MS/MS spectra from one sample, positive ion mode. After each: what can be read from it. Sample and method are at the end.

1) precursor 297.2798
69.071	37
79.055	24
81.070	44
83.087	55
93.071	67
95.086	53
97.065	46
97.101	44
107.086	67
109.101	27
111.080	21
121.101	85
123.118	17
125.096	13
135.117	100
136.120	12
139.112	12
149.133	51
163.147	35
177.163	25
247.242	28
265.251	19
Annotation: Precursor loses CH4O to 265.251. Ion C19H37O2+, likely [M+H]+ of C19H36O2; structure open. (p = 0.83). It comes off at 8.7 min.

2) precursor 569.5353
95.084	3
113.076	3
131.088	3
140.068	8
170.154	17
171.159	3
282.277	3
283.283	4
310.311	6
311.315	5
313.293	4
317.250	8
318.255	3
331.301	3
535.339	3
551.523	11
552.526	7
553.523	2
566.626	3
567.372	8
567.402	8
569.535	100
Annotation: Precursor loses H2O to 551.523. It comes off at 9.0 min.

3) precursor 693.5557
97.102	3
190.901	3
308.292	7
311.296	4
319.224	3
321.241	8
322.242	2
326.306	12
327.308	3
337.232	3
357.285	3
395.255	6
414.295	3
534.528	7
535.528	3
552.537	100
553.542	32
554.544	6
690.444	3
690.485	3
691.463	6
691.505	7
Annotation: Precursor loses C2H8NO4P to 552.537. Probably PE-Cer 35:0;O3, C37H77N2O7P, as [M+H]+. (p = 0.89). It comes off at 10.1 min.

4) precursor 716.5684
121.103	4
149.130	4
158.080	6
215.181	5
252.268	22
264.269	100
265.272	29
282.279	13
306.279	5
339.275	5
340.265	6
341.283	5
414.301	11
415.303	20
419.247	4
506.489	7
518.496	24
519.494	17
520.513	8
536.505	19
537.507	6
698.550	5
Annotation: Precursor loses C6H12O6 to 536.505. Tentatively the lipid HexCer 34:1;O3 (C40H77NO9, [M+H]+). (p = 0.69). It comes off at 10.3 min.

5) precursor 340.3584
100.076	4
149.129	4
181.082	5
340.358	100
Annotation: Ion formula probably C22H46NO+. A better scan would help confirm this. It comes off at 10.4 min.

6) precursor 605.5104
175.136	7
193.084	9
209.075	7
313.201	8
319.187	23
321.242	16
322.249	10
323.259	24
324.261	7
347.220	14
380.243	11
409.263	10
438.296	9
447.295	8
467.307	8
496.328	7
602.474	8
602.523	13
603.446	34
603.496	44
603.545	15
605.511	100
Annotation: The ion is C36H70NaO5+. Another ion of the same compound would help confirm this. It comes off at 11.1 min.

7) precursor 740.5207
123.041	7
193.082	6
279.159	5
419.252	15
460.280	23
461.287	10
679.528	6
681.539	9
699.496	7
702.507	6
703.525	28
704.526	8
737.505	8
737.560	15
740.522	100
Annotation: Ranked ion formulas (unconfirmed): C39H76NNaO8P+, score 0.26. It comes off at 11.3 min.

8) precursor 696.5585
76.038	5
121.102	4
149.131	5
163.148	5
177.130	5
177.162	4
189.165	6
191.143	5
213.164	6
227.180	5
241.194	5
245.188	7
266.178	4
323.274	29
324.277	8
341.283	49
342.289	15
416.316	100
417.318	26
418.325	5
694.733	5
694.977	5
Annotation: Likely CCCCCC=CCC=CCCCCCCCC(=O)OC1CCC2(C)C(CCC3C2CCC2(C)C(C(C)CCC(=O)NCC(=O)O)CCC32)C1 or a close isomer (C44H73NO5, [M+H]+). (p = 0.71). It comes off at 11.4 min.
Chance of each structure for C44H73NO5 [M+H]+: CCCCCC=CCC=CCCCCCCCC(=O)OC1CCC2(C)C(CCC3C2CCC2(C)C(C(C)CCC(=O)NCC(=O)O)CCC32)C1: 0.71; other: 0.29

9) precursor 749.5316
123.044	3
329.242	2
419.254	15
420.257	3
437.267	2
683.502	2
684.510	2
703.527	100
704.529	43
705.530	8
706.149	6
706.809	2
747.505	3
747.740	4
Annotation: Precursor loses CH2O2 to 703.527. Ranked ion formulas (unconfirmed): C42H73N2O9+, score 0.39. It comes off at 12.6 min.

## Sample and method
Species: Homo sapiens
Instrument: maXis
Preparation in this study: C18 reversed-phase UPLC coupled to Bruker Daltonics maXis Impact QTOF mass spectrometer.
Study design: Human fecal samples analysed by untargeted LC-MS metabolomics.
Method: C18 reversed-phase UPLC, Bruker maXis Impact QTOF
Material: feces
Project: ONR - Human- QTOF
